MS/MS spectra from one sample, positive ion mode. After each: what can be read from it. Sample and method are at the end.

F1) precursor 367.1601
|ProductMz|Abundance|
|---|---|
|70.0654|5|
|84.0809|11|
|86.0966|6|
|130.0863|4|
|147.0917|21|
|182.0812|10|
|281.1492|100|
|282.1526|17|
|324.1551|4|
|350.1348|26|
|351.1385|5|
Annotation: Tentative composition C16H23N4O6+. A better scan would help confirm this. Elutes at 1.9 min.
Peak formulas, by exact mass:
70.0654 C4H8N+
84.0809 C5H10N+
86.0966 C5H12N+
130.0863 C6H12NO2+
147.0917 C9H11N2+
182.0812 C9H12NO3+ (loss of C7H11N3O3)
281.1492 C14H21N2O4+ (loss of C2H2N2O2)
324.1551 C15H22N3O5+ (loss of HNCO)
350.1348 C16H20N3O6+ (loss of NH3)

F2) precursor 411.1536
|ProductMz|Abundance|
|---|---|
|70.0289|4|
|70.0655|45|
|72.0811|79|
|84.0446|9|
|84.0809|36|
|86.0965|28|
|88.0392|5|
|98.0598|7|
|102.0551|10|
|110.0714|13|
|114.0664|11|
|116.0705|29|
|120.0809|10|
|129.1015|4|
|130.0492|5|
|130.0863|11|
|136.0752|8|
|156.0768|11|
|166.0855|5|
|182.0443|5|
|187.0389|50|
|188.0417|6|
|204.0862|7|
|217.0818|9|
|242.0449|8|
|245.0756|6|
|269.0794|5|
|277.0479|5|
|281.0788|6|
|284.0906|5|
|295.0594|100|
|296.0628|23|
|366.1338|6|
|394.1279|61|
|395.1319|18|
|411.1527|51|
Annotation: Mass differences fit NH3 to 394.1279. By mass alone: 130.0492 C5H8NO3+, 120.0809 C8H10N+, 116.0705 C5H10NO2+, 102.0551 C4H8NO2+, 88.0392 C3H6NO2+, 86.0965 C5H12N+, 84.0809 C5H10N+, 84.0446 C4H6NO+, 72.0811 C4H10N+, 70.0655 C4H8N+. Formula candidates: C14H27N4O8S+ (91% of fragment height). Elutes at 1.9 min.

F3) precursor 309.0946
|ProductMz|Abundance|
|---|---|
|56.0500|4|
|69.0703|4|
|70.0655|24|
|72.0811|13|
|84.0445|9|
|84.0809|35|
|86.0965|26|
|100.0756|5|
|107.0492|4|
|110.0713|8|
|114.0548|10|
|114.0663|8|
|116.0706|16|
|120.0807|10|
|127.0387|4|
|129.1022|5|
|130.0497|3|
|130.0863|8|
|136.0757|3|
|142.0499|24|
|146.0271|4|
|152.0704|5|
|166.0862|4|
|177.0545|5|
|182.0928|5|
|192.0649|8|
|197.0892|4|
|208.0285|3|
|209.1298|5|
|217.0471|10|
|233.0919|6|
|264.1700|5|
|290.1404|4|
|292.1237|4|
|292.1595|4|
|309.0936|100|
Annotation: By mass alone: 142.0499 C6H8NO3+, 130.0497 C5H8NO3+, 120.0807 C8H10N+, 116.0706 C5H10NO2+, 114.0548 C5H8NO2+, 86.0965 C5H12N+, 84.0809 C5H10N+, 84.0445 C4H6NO+, 72.0811 C4H10N+, 70.0655 C4H8N+, 69.0703 C5H9+, 56.0500 C3H6N+. Elutes at 1.9 min.

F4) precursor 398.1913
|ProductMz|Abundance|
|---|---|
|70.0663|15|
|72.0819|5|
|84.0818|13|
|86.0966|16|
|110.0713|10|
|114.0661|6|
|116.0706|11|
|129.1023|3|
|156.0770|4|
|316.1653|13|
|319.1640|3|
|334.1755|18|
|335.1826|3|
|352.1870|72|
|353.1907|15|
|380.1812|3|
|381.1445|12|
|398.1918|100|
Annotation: Tentative composition C18H28N3O7+. Elutes at 1.9 min.
Peak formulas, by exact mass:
84.0818 C5H10N+
86.0966 C5H12N+
110.0713 C5H8N3+
114.0661 C4H8N3O+
116.0706 C5H10NO2+
129.1023 C6H13N2O+
156.0770 C6H10N3O2+
316.1653 C17H22N3O3+ (loss of CH6O4)
319.1640 C17H23N2O4+ (loss of CH5NO3)
334.1755 C17H24N3O4+ (loss of CH2O2 + H2O)
352.1870 C17H26N3O5+ (loss of CH2O2)
380.1812 C18H26N3O6+ (loss of H2O)
398.1918 C18H28N3O7+ (precursor)

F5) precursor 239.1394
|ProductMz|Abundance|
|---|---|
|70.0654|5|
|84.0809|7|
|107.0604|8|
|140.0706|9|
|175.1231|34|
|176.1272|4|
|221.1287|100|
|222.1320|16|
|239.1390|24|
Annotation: C12H19N2O3+; most likely C12H18N2O3 as [M+H]+. No structure assigned. Likely class: Carboxylic acids and derivatives. Elutes at 1.9 min.
Peak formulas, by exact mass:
70.0654 C4H8N+ (loss of C8H11NO3)
84.0809 C5H10N+ (loss of C7H9NO3)
107.0604 C6H7N2+ (loss of C6H12O3)
140.0706 C7H10NO2+ (loss of C5H9NO)
175.1231 C11H15N2+ (loss of CH2O2 + H2O)
221.1287 C12H17N2O2+ (loss of H2O)
239.1390 C12H19N2O3+ (precursor)

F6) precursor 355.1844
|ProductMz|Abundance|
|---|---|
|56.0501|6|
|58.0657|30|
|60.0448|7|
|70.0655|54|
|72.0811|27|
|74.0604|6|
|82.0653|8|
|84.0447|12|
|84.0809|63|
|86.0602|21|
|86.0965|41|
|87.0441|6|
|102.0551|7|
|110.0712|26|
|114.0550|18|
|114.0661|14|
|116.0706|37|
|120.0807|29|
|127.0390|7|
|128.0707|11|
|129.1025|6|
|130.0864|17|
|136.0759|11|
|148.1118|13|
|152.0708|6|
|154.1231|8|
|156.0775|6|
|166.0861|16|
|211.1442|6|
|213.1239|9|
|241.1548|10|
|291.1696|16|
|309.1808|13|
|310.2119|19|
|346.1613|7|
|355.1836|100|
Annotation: Mass differences fit CH2O2 + H2O to 291.1696. Formula candidates: C17H27N2O6+ (86% of fragment height). Top candidate: [M+H]+ of C17H26N2O6. Under C17H27N2O6+: peaks explained: 309.1808 C16H25N2O4+, 291.1696 C16H23N2O3+, 241.1548 C12H21N2O3+, 213.1239 C10H17N2O3+, 211.1442 C11H19N2O2+, 166.0861 C9H12NO2+, 154.1231 C9H16NO+, 152.0708 C8H10NO2+, 148.1118 C10H14N+, 136.0759 C8H10NO+, 130.0864 C6H12NO2+, 129.1025 C6H13N2O+, 128.0707 C6H10NO2+, 127.0390 C6H7O3+, 120.0807 C8H10N+, 116.0706 C5H10NO2+, 114.0550 C5H8NO2+, 102.0551 C4H8NO2+, 87.0441 C4H7O2+, 86.0965 C5H12N+, 86.0602 C4H8NO+, 84.0809 C5H10N+, 84.0447 C4H6NO+, 82.0653 C5H8N+, 74.0604 C3H8NO+, 72.0811 C4H10N+, 70.0655 C4H8N+, 60.0448 C2H6NO+, 58.0657 C3H8N+, 56.0501 C3H6N+. Elutes at 1.9 min.

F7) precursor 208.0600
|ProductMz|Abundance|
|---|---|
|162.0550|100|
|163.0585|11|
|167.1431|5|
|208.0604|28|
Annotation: C10H10NO4+; most likely C10H9NO4 as [M+H]+. No structure assigned. Elutes at 1.9 min.
Peak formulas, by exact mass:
162.0550 C9H8NO2+ (loss of CH2O2)
208.0604 C10H10NO4+ (precursor)

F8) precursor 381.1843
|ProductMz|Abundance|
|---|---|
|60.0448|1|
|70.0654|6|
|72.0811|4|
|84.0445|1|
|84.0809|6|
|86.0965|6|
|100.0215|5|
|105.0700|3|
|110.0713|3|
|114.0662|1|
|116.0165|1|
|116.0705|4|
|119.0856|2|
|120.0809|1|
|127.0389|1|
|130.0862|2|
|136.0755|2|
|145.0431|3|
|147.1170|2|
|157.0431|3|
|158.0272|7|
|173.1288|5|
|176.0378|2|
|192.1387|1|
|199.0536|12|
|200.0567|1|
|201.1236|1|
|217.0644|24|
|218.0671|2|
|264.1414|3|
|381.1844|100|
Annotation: By mass alone: 147.1170 C11H15+, 120.0809 C8H10N+, 119.0856 C9H11+, 116.0705 C5H10NO2+, 105.0700 C8H9+, 86.0965 C5H12N+, 84.0809 C5H10N+, 72.0811 C4H10N+, 70.0654 C4H8N+. Formula candidates: C19H29N2O4S+ (96% of fragment height). Elutes at 1.9 min.

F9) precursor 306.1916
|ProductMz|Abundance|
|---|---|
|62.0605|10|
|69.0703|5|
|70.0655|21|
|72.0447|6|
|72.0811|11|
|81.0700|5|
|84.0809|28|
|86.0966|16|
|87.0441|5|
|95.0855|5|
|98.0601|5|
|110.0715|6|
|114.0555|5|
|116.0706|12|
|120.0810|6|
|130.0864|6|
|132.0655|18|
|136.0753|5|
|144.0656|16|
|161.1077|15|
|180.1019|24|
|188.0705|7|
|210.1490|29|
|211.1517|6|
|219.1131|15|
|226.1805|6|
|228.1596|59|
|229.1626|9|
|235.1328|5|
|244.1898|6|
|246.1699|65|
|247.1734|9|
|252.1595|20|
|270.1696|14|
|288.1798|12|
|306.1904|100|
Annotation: C14H28NO6+; most likely C14H27NO6 as [M+H]+. No structure assigned. Elutes at 1.9 min.
Peak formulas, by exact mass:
62.0605 C2H8NO+
69.0703 C5H9+
70.0655 C4H8N+
72.0447 C3H6NO+
72.0811 C4H10N+
81.0700 C6H9+
84.0809 C5H10N+
86.0966 C5H12N+
87.0441 C4H7O2+
95.0855 C7H11+
98.0601 C5H8NO+
114.0555 C5H8NO2+ (loss of C9H20O4)
116.0706 C5H10NO2+ (loss of C9H18O4)
120.0810 C8H10N+ (loss of C6H18O6)
130.0864 C6H12NO2+ (loss of C8H16O4)
132.0655 C5H10NO3+ (loss of C9H18O3)
136.0753 C8H10NO+ (loss of C6H18O5)
144.0656 C6H10NO3+ (loss of C8H18O3)
210.1490 C12H20NO2+ (loss of C2H8O4)
226.1805 C13H24NO2+ (loss of CH4O4)
228.1596 C12H22NO3+ (loss of C2H6O3)
235.1328 C14H19O3+ (loss of H9NO3)
244.1898 C13H26NO3+ (loss of CH2O3)
246.1699 C12H24NO4+ (loss of C2H4O2)
252.1595 C14H22NO3+ (loss of 3 H2O)
270.1696 C14H24NO4+ (loss of 2 H2O)
288.1798 C14H26NO5+ (loss of H2O)
306.1904 C14H28NO6+ (precursor)

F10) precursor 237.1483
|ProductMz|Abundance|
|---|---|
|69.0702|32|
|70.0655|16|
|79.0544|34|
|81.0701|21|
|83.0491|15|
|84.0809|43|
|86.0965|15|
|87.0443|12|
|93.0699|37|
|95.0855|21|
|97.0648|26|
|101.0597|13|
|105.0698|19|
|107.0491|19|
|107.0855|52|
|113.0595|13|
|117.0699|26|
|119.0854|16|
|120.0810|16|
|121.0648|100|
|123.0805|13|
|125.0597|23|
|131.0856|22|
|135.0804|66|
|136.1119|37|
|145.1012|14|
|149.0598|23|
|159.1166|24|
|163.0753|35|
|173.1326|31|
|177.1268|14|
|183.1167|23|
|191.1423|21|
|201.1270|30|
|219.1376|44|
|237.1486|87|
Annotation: Mass differences fit H2O to 219.1376, 2 H2O to 201.1270, 3 H2O to 183.1167, CH2O2 + H2O to 173.1326. By mass alone: 173.1326 C13H17+, 159.1166 C12H15+, 145.1012 C11H13+, 131.0856 C10H11+, 119.0854 C9H11+, 117.0699 C9H9+, 107.0855 C8H11+, 105.0698 C8H9+, 95.0855 C7H11+, 93.0699 C7H9+, 87.0443 C4H7O2+, 86.0965 C5H12N+, 84.0809 C5H10N+, 81.0701 C6H9+, 79.0544 C6H7+, 70.0655 C4H8N+, 69.0702 C5H9+. Elutes at 1.9 min.

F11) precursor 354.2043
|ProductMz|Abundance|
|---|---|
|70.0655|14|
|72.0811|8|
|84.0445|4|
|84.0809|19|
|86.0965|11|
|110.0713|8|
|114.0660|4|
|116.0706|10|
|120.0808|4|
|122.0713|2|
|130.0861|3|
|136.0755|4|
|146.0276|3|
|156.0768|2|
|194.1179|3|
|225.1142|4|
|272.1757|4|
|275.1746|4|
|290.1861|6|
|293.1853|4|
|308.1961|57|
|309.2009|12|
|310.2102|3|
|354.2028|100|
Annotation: By mass alone: 120.0808 C8H10N+, 116.0706 C5H10NO2+, 86.0965 C5H12N+, 84.0809 C5H10N+, 84.0445 C4H6NO+, 72.0811 C4H10N+, 70.0655 C4H8N+. Formula candidates: C17H28N3O5+ (87% of fragment height). Elutes at 1.9 min.

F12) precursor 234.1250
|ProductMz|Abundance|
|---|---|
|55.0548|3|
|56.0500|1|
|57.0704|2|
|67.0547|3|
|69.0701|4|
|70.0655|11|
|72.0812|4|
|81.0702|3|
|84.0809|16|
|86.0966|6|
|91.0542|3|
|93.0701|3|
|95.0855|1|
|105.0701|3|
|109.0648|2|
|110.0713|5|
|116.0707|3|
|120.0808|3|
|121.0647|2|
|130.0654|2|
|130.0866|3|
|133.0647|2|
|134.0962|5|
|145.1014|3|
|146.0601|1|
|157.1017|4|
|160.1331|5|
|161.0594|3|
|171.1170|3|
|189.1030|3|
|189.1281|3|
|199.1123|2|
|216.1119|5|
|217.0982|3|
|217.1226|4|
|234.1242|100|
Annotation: Tentative composition C12H16N3O2+. A better scan would help confirm this. Elutes at 1.9 min.
Peak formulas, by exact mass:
55.0548 C4H7+ (loss of C8H9N3O2)
56.0500 C3H6N+ (loss of C9H10N2O2)
57.0704 C4H9+ (loss of C8H7N3O2)
67.0547 C5H7+ (loss of C7H9N3O2)
69.0701 C5H9+ (loss of C7H7N3O2)
70.0655 C4H8N+ (loss of C8H8N2O2)
72.0812 C4H10N+ (loss of C8H6N2O2)
81.0702 C6H9+ (loss of C6H7N3O2)
84.0809 C5H10N+ (loss of C7H6N2O2)
86.0966 C5H12N+ (loss of C7H4N2O2)
91.0542 C7H7+ (loss of C5H9N3O2)
93.0701 C7H9+ (loss of C5H7N3O2)
95.0855 C7H11+ (loss of C5H5N3O2)
105.0701 C8H9+ (loss of C4H7N3O2)
109.0648 C7H9O+ (loss of C5H7N3O)
110.0713 C5H8N3+ (loss of C7H8O2)
116.0707 C5H10NO2+ (loss of C7H6N2)
120.0808 C8H10N+ (loss of C4H6N2O2)
121.0647 C8H9O+ (loss of C4H7N3O)
130.0654 C9H8N+ (loss of C3H8N2O2)
130.0866 C6H12NO2+ (loss of C6H4N2)
133.0647 C9H9O+ (loss of C3H7N3O)
134.0962 C9H12N+ (loss of C3H4N2O2)
145.1014 C11H13+ (loss of CH3N3O2)
146.0601 C9H8NO+ (loss of C3H8N2O)
161.0594 C10H9O2+ (loss of C2H7N3)
189.1030 C11H13N2O+ (loss of CH3NO)
216.1119 C12H14N3O+ (loss of H2O)
217.0982 C12H13N2O2+ (loss of NH3)
234.1242 C12H16N3O2+ (precursor)

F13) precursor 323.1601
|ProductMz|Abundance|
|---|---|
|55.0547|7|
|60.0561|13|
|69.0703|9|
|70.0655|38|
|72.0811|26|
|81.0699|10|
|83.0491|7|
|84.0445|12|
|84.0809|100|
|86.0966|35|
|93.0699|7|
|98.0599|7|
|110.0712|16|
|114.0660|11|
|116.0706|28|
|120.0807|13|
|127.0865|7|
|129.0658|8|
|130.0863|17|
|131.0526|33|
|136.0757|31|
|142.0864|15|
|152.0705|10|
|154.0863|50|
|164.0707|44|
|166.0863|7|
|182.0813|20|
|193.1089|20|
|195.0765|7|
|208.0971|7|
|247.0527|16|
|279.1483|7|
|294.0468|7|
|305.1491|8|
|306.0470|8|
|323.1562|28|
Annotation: Tentative composition C16H23N2O5+. A better scan would help confirm this. Elutes at 1.9 min.
Peak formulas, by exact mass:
55.0547 C4H7+
69.0703 C5H9+
70.0655 C4H8N+
72.0811 C4H10N+
81.0699 C6H9+
83.0491 C5H7O+
84.0445 C4H6NO+
84.0809 C5H10N+
86.0966 C5H12N+
93.0699 C7H9+
98.0599 C5H8NO+
116.0706 C5H10NO2+
120.0807 C8H10N+
127.0865 C6H11N2O+ (loss of C10H12O4)
129.0658 C5H9N2O2+ (loss of C11H14O3)
130.0863 C6H12NO2+ (loss of C10H11NO3)
136.0757 C8H10NO+ (loss of C8H13NO4)
142.0864 C7H12NO2+ (loss of C9H11NO3)
152.0705 C8H10NO2+ (loss of C8H13NO3)
154.0863 C8H12NO2+ (loss of C8H11NO3)
164.0707 C9H10NO2+ (loss of C7H13NO3)
166.0863 C9H12NO2+ (loss of C7H11NO3)
182.0813 C9H12NO3+ (loss of C7H11NO2)
193.1089 C11H15NO2+•
195.0765 C9H11N2O3+ (loss of C7H12O2)
208.0971 C11H14NO3+ (loss of C5H9NO2)
305.1491 C16H21N2O4+ (loss of H2O)
323.1562 C16H23N2O5+ (precursor)

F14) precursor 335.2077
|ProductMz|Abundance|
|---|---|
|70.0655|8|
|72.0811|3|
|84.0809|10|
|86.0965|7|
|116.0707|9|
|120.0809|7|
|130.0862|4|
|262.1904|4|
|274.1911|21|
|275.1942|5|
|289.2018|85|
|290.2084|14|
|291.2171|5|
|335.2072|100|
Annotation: Tentative composition C17H27N4O3+. A better scan would help confirm this. Elutes at 1.9 min.
Peak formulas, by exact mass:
70.0655 C4H8N+
72.0811 C4H10N+
84.0809 C5H10N+
86.0965 C5H12N+
116.0707 C5H10NO2+
120.0809 C8H10N+
130.0862 C6H12NO2+
262.1904 C15H24N3O+ (loss of C2H3NO2)
274.1911 C16H24N3O+ (loss of CH3NO2)
289.2018 C16H25N4O+ (loss of CH2O2)
290.2084 C16H26N4O+•
291.2171 C16H27N4O+ (loss of CO2)
335.2072 C17H27N4O3+ (precursor)

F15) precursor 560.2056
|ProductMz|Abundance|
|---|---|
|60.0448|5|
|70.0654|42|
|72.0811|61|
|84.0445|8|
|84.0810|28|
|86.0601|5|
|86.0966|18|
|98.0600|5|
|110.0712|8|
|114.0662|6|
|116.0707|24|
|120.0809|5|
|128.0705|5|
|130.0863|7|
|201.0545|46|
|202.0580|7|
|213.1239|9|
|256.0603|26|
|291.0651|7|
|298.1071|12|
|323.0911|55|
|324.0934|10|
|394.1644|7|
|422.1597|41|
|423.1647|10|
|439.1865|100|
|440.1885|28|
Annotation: Tentative composition C25H35N3NaO8S+. This ion alone may not settle the call. Elutes at 1.9 min.
Peak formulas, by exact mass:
60.0448 C2H6NO+
70.0654 C4H8N+
72.0811 C4H10N+
84.0445 C4H6NO+
84.0810 C5H10N+
86.0601 C4H8NO+
86.0966 C5H12N+
98.0600 C5H8NO+
110.0712 C5H8N3+
114.0662 C4H8N3O+
116.0707 C5H10NO2+
120.0809 C8H10N+
128.0705 C6H10NO2+
130.0863 C6H12NO2+

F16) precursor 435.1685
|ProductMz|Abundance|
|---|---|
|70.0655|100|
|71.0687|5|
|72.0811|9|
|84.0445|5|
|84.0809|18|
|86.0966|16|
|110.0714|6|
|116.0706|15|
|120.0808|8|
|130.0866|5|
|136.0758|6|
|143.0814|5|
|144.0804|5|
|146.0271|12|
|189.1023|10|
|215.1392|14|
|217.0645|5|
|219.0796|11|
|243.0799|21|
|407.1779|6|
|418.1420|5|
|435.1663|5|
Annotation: By mass alone: 130.0866 C6H12NO2+, 120.0808 C8H10N+, 116.0706 C5H10NO2+, 86.0966 C5H12N+, 84.0809 C5H10N+, 72.0811 C4H10N+, 70.0655 C4H8N+. Formula candidates: C20H27N4O5S+ (96% of fragment height); C28H23N2O3+ (91% of fragment height). Elutes at 1.9 min.

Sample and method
Sample origin: Mus musculus
Acquired on: Q Exactive
Study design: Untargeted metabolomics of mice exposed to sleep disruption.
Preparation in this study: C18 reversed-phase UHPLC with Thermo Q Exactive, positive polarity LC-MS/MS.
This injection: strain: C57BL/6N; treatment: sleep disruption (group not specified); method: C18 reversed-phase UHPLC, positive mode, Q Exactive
Title: ONR MouseStudy
